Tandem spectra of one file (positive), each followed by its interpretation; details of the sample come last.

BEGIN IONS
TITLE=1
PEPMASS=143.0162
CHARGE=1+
55.0184 100 C3H3O+ (loss of C3H4OS)
60.9580 4
69.0702 3
78.9972 4
79.0180 15 C5H3O+ (loss of CH4OS)
88.0233 7
97.0076 17
97.0650 3
102.0130 6
114.1155 4
115.0543 3
120.0237 62
128.0619 21
END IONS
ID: C6H7O2S+; most likely C6H6O2S as [M+H]+. No structure assigned. Confidence 0.79. Elutes at 213 s.
Ranked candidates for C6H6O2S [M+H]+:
  6H-oxathiocin-5-one, O=C1C=CSOC=CC1 (0.20)
  2-(furan-2-ylsulfanyl)acetaldehyde, O=CCSc1ccco1 (0.04)
  not listed (0.76)

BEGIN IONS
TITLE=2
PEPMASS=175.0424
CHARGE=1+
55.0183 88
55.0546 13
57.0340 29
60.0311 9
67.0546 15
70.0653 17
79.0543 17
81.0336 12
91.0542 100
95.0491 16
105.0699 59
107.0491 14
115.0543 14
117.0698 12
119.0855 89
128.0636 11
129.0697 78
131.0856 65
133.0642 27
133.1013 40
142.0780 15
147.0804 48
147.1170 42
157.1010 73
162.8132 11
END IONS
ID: By mass alone: 95.0491 C6H7O+, 81.0336 C5H5O+, 79.0543 C6H7+, 67.0546 C5H7+, 57.0340 C3H5O+, 55.0546 C4H7+, 55.0183 C3H3O+. Elutes at 214 s.

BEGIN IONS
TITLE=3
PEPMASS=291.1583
55.0547 24 C4H7+
57.0339 27 C3H5O+
67.0545 30 C5H7+
69.0702 17 C5H9+
79.0544 34 C6H7+
81.0701 61 C6H9+
83.0492 18 C5H7O+
91.0541 25 C7H7+
93.0700 42 C7H9+
95.0493 32 C6H7O+
95.0855 34 C7H11+
105.0696 41 C8H9+
107.0492 23 C7H7O+
107.0855 26 C8H11+
109.0647 34 C7H9O+
109.1013 46 C8H13+
117.0698 32 C9H9+
119.0854 52 C9H11+
121.0647 25 C8H9O+
121.1013 20
123.0805 20 C8H11O+
131.0853 32
133.1010 27
135.0804 47 C9H11O+
145.1012 31
147.0805 33 C10H11O+
149.0959 43 C10H13O+
157.1016 24 C12H13+
161.0959 31 C11H13O+
163.1116 26 C11H15O+
171.1171 18 C13H15+
217.1581 20 C15H21O+ (loss of C2H2O3)
219.1376 21 C14H19O2+ (loss of C3H4O2)
255.1728 18
273.1845 88
291.1573 100 precursor
END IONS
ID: Tentative composition C17H23O4+. This scan alone may not settle the call. Confidence 0.65. Elutes at 223 s.

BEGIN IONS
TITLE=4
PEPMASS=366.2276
51.9305 4
58.0656 33 C3H8N+
71.0496 5 C4H7O+
87.0440 8 C4H7O2+
100.0760 5 C5H10NO+
111.8407 5
112.0753 22 C6H10NO+
127.8984 4
130.0863 100 C6H12NO2+
326.2024 5
330.2101 5
366.2323 13
END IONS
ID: Tentative composition C20H32NO5+. Confidence 0.88. Elutes at 226 s.
Ranked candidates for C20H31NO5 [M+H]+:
  CC1CCC=C2CC3OC(=O)C(CN(C)CC4OCCO4)C3C(O)C21C (0.16)
  CN(CC1OCCO1)CC1C(=O)OC2CC3(C)CCCC4(CO4)C3CC21 (0.15)
  not listed (0.69)

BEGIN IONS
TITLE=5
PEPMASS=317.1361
79.0541 3 C6H7+
81.0701 3 C6H9+
91.0543 3 C7H7+
93.0700 3 C7H9+
95.0492 3 C6H7O+
95.0855 3 C7H11+
109.1012 3 C8H13+
129.0700 3 C10H9+
131.0859 3
143.0855 4 C11H11+
145.1014 4
147.0789 3 C8H12NaO+
161.0964 2 C11H13O+
263.2844 3
299.1643 3
299.1998 8
317.1362 100 precursor
END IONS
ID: Tentative composition C16H22NaO5+. Confidence 0.57. Elutes at 239 s.

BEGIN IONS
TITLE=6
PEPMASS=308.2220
67.0546 3 C5H7+
74.9695 1
75.0300 1
81.0699 2 C6H9+
83.0495 1 C5H7O+
93.0700 3 C7H9+
95.0494 2 C6H7O+
108.0889 2
109.0648 10 C7H9O+
109.1012 25 C8H13+
110.0681 5
110.1046 17
113.0950 1
119.0857 2 C9H11+
120.0885 1
122.0601 1 C7H8NO+
133.1009 2
137.0595 11 C8H9O2+
138.0629 6
138.0992 2
151.0755 3 C9H11O2+
152.0786 2
153.0912 1 C9H13O2+
155.1064 3 C9H15O2+
156.1100 2
198.7884 1
262.2164 2 C17H28NO+ (loss of CH2O2)
290.1818 6
290.2117 23 C18H28NO2+ (loss of H2O)
290.2414 2
308.2224 100 precursor
END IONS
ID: [M+H]+ of C18H29NO3; best candidate, uncertain: O=C(O)CC1(CN2CC3(CCCCC3)CC2=O)CCCCC1. Confidence 0.54. Elutes at 240 s.
Ranked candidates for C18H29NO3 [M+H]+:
  O=C(O)CC1(CN2CC3(CCCCC3)CC2=O)CCCCC1 (0.54)
  not listed (0.46)

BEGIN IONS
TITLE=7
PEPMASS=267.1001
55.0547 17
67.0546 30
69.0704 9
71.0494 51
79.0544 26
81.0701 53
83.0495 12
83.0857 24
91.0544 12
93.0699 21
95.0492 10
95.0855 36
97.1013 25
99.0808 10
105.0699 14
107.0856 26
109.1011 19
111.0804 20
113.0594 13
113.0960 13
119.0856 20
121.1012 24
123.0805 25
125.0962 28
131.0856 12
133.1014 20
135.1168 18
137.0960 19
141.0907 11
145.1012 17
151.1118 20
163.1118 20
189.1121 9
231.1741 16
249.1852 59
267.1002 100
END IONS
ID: By mass alone: 163.1118 C11H15O+, 141.0907 C8H13O2+, 137.0960 C9H13O+, 125.0962 C8H13O+, 123.0805 C8H11O+, 119.0856 C9H11+, 113.0960 C7H13O+, 113.0594 C6H9O2+, 111.0804 C7H11O+, 109.1011 C8H13+, 107.0856 C8H11+, 105.0699 C8H9+, 99.0808 C6H11O+, 97.1013 C7H13+, 95.0855 C7H11+, 95.0492 C6H7O+, 93.0699 C7H9+, 91.0544 C7H7+, 83.0857 C6H11+, 83.0495 C5H7O+, 81.0701 C6H9+, 79.0544 C6H7+, 71.0494 C4H7O+, 67.0546 C5H7+, 55.0547 C4H7+. Elutes at 246 s.

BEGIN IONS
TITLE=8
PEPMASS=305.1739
55.0546 3 C4H7+
57.0339 5 C3H5O+
67.0544 4 C5H7+
79.0545 4 C6H7+
81.0699 3 C6H9+
83.0493 3 C5H7O+
83.0857 3 C6H11+
91.0543 3 C7H7+
93.0698 7 C7H9+
95.0490 4 C6H7O+
95.0852 4 C7H11+
105.0699 4 C8H9+
107.0854 4 C8H11+
109.0647 6 C7H9O+
111.0807 3 C7H11O+
117.0696 6 C9H9+
119.0855 3 C9H11+
121.0649 4 C8H9O+
125.0965 3 C8H13O+
133.1015 3
135.0801 9 C9H11O+
147.0801 5 C10H11O+
149.0955 3 C10H13O+
151.0759 6 C9H11O2+
157.1012 3 C12H13+
159.0816 3
161.0595 3 C10H9O2+
161.0958 6 C11H13O+
175.0751 9 C11H11O2+
189.0906 5 C12H13O2+
231.1380 3 C15H19O2+ (loss of C3H6O2)
259.1682 4
263.1640 3 C16H23O3+ (loss of C2H2O)
269.1532 5 C18H21O2+ (loss of 2 H2O)
287.1640 31 C18H23O3+ (loss of H2O)
305.1732 100 precursor
END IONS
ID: Tentative composition C18H25O4+. This scan alone may not settle the call. Confidence 0.86. Elutes at 250 s.

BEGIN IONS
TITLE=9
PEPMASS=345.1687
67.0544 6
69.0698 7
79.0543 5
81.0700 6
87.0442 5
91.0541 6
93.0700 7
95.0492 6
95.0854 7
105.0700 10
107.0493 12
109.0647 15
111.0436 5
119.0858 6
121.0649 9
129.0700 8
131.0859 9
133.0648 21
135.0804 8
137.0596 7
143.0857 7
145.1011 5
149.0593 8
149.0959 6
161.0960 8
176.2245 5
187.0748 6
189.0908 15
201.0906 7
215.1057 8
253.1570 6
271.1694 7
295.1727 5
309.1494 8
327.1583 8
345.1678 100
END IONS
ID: Mass differences fit H2O to 327.1583. Ranked ion formulas (unconfirmed): C20H25O5+ (95% of fragment height). Under C20H25O5+: assigned ions: 327.1583 C20H23O4+, 309.1494 C20H21O3+, 271.1694 C18H23O2+, 215.1057 C14H15O2+, 201.0906 C13H13O2+, 189.0908 C12H13O2+, 187.0748 C12H11O2+, 161.0960 C11H13O+, 149.0959 C10H13O+, 149.0593 C9H9O2+, 143.0857 C11H11+, 137.0596 C8H9O2+, 135.0804 C9H11O+, 133.0648 C9H9O+, 129.0700 C10H9+, 121.0649 C8H9O+, 119.0858 C9H11+, 111.0436 C6H7O2+, 109.0647 C7H9O+, 107.0493 C7H7O+, 105.0700 C8H9+, 95.0854 C7H11+, 95.0492 C6H7O+, 93.0700 C7H9+, 91.0541 C7H7+, 87.0442 C4H7O2+, 81.0700 C6H9+, 79.0543 C6H7+, 69.0698 C5H9+, 67.0544 C5H7+. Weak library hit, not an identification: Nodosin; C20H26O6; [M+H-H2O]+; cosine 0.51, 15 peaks. Elutes at 254 s.

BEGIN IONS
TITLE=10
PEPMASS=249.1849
67.0546 3
79.0544 11 C6H7+
81.0700 15 C6H9+
91.0542 4
93.0699 5 C7H9+
95.0855 5 C7H11+
105.0698 3
107.0855 21 C8H11+
109.0648 9 C7H9O+
111.0440 7 C6H7O2+
119.0855 6 C9H11+
121.1012 4
125.0596 5 C7H9O2+
135.0804 6 C9H11O+
137.0597 100 C8H9O2+
151.0753 5 C9H11O2+ (loss of C7H14)
175.1480 3
185.1324 8 C14H17+ (loss of C2H8O2)
203.1431 5 C14H19O+ (loss of C2H6O)
213.1274 5
249.1850 6 precursor
END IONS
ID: C16H25O2+; most likely C16H24O2 as [M+H]+. No structure assigned. Confidence 0.70. Elutes at 259 s.

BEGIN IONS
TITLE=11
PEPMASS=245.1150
57.0340 15 C3H5O+
67.0546 10 C5H7+
69.0703 14 C5H9+
79.0544 16 C6H7+
81.0701 24 C6H9+
91.0542 21 C7H7+
93.0699 18 C7H9+
95.0854 9 C7H11+
99.0804 14 C6H11O+
105.0700 21 C8H9+
107.0854 10 C8H11+
117.0698 38 C9H9+
119.0856 18 C9H11+
129.0699 29 C10H9+
131.0855 62
133.1011 11
143.0856 46 C11H11+
145.1011 32
147.0809 16 C10H11O+ (loss of C3H7NaO2)
149.0959 7 C10H13O+ (loss of C3H5NaO2)
157.0650 7 C11H9O+ (loss of C2H9NaO2)
157.1013 34 C12H13+ (loss of CH5NaO3)
161.0957 15 C11H13O+ (loss of C2H5NaO2)
167.0858 9 C13H11+ (loss of H7NaO3)
171.1167 21 C13H15+ (loss of H3NaO3)
173.0967 13 C12H13O+ (loss of CH5NaO2)
181.1008 13
183.1169 28
185.0967 19 C13H13O+ (loss of H5NaO2)
185.1323 74
199.1116 12
199.1480 45
209.1328 29
217.1586 11
227.1434 53
245.1150 100 precursor
END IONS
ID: C13H18NaO3+; most likely C13H18O3 as [M+Na]+. No structure assigned. This ion alone may not settle the call. Confidence 0.72. Elutes at 270 s.

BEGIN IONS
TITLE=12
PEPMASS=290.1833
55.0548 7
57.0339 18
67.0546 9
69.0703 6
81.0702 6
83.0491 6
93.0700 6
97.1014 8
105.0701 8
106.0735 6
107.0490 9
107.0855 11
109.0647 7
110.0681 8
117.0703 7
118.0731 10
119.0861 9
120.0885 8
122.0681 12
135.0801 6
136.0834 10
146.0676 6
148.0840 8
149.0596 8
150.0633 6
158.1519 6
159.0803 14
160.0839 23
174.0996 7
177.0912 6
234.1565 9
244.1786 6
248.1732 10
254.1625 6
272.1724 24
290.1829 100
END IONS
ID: Ion formula C18H25O3+; adduct and structure open. The selected precursor is its M+1 isotope peak. Confidence 0.95. Elutes at 292 s.

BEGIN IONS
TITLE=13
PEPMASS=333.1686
55.0547 26 C4H7+
67.0546 40 C5H7+
69.0703 20 C5H9+
71.0493 22 C4H7O+
79.0544 62 C6H7+
81.0700 86 C6H9+
83.0492 81 C5H7O+
91.0543 57 C7H7+
93.0699 79 C7H9+
95.0855 46 C7H11+
97.0648 33 C6H9O+
105.0700 54 C8H9+
107.0489 30 C7H7O+
107.0854 34 C8H11+
109.0647 69 C7H9O+
117.0697 47 C9H9+
119.0855 56 C9H11+
121.0646 45 C8H9O+
121.1014 32
123.0803 27 C8H11O+
129.0698 27 C10H9+
131.0856 53
133.1012 38
135.0803 35 C9H11O+
143.0855 30 C11H11+
145.1014 34
147.0805 29 C10H11O+
149.0961 44 C10H13O+
157.1013 22 C12H13+
159.0800 24 C11H11O+
161.0957 25 C11H13O+
171.1162 24 C13H15+
189.1270 35 C13H17O+
297.1846 32
315.1955 59
333.1663 100 precursor
END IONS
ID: Tentative composition C17H26NaO5+. This ion alone may not settle the call. Confidence 0.67. Elutes at 293 s.

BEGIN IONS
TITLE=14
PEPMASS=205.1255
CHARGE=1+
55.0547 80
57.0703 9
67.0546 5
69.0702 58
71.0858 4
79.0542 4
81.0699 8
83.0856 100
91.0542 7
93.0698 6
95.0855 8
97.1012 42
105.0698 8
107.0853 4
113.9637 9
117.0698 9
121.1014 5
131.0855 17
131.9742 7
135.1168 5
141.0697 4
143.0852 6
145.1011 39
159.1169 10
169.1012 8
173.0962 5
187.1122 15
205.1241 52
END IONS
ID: By mass alone: 97.1012 C7H13+, 83.0856 C6H11+, 69.0702 C5H9+, 57.0703 C4H9+, 55.0547 C4H7+. Ranked ion formulas (unconfirmed): C10H21O2S+ (62% of fragment height). Elutes at 312 s.

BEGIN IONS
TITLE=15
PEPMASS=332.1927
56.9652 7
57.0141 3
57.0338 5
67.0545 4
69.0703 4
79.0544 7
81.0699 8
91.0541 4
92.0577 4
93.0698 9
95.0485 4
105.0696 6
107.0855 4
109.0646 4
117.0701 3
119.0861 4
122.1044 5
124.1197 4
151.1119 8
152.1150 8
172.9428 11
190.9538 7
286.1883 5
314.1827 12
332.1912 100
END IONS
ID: Mass differences fit H2O to 314.1827, CH2O2 to 286.1883. By mass alone: 151.1119 C10H15O+, 117.0701 C9H9+, 109.0646 C7H9O+, 107.0855 C8H11+, 105.0696 C8H9+, 93.0698 C7H9+, 91.0541 C7H7+, 81.0699 C6H9+, 79.0544 C6H7+, 69.0703 C5H9+, 67.0545 C5H7+, 57.0338 C3H5O+. Elutes at 315 s.

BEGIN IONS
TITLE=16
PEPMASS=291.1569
55.0547 30 C4H7+
67.0546 38 C5H7+
69.0701 28 C5H9+
79.0543 49 C6H7+
81.0700 75 C6H9+
83.0494 28 C5H7O+
91.0542 44 C7H7+
93.0698 51 C7H9+
95.0491 22 C6H7O+
95.0856 43 C7H11+
105.0700 36 C8H9+
107.0490 49 C7H7O+
107.0855 48 C8H11+
109.0646 33 C7H9O+
109.1010 28 C8H13+
117.0697 29 C9H9+
119.0855 56 C9H11+
121.1008 27
131.0857 33
133.1010 38
135.0803 79 C9H11O+
137.0959 23 C9H13O+
143.0853 27 C11H11+
145.1009 45
147.0804 29 C10H11O+
147.1167 31 C11H15+
149.0962 65 C10H13O+
157.1009 32 C12H13+
159.1169 31 C12H15+
161.0960 36 C11H13O+
163.1113 26 C11H15O+
171.1165 26 C13H15+
175.1112 28 C12H15O+
255.1736 23
273.1846 100
291.1569 89 precursor
END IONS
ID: Ion formula C15H24NaO4+; adduct and structure open. This ion alone may not settle the call. Confidence 0.93. Elutes at 315 s.

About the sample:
Source given for the study: environmental samples
MS platform: Q Exactive
Preparation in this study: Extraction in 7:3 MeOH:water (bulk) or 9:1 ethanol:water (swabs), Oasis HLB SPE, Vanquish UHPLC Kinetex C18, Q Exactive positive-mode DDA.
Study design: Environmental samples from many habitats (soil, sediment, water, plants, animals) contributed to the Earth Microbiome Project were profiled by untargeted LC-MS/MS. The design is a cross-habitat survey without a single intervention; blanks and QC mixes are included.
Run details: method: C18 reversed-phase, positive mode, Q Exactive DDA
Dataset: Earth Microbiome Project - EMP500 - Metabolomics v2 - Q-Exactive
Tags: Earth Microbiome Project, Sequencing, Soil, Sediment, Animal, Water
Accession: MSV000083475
